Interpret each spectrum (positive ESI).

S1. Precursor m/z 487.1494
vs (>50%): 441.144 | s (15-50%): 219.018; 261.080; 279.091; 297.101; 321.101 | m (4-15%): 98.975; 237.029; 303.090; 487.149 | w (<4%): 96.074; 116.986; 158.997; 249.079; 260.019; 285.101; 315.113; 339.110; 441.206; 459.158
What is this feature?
Formula candidates: C19H27N4O9S+, score 0.16. Neutral losses: CH2O2 to 441.144. tR 81 s.

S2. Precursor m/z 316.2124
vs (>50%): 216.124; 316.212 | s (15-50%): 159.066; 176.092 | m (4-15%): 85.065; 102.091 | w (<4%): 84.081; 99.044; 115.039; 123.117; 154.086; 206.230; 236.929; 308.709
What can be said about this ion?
Tentatively COC(=O)CCC(=O)OCCN1C(C)(C)CC(O)CC1(C)C (C16H29NO5, [M+H]+). tR 85 s.
Possible structures for C16H29NO5 [M+H]+ (probability): COC(=O)CCC(=O)OCCN1C(C)(C)CC(O)CC1(C)C: 0.65 | C=C(CC(=O)OC)OOCCN1C(C)(C)CC(O)CC1(C)C: 0.06 | COC(=O)CCC(=O)OCCN1C(C)(C)CCC(O)C1(C)C: 0.03 | something else: 0.26
Peak assignments: 85.065: C5H9O+ | 102.091: C5H12NO+ | 159.066: C7H11O4+ | 176.092: C7H14NO4+ | 216.124: C10H18NO4+ | 316.212: precursor

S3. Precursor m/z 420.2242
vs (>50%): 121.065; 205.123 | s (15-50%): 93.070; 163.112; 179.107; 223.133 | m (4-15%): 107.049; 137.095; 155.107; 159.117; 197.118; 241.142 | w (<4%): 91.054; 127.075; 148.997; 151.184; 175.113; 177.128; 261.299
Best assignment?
C19H34NO9+; most likely C19H30O9 as [M+NH4]+. No structure assigned. A better scan would help confirm this. tR 89 s.
Peak assignments: 93.070: C7H9+ | 107.049: C7H7O+ | 121.065: C8H9O+ | 137.095: C9H13O+ | 155.107: C9H15O2+ | 159.117: C12H15+ | 163.112: C11H15O+ | 179.107: C11H15O2+ | 197.118: C11H17O3+ | 205.123: C13H17O2+ | 223.133: C13H19O3+ | 241.142: C13H21O4+

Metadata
Sample origin: Cucumis melo (melon)
Acquired on: Q Exactive
Sample metadata: material: leaves; treatment: co-inoculation Pseudomonas chlororaphis 1606 + Bacillus subtilis triple mutant; time: 5 days
Project: bacterized leaves
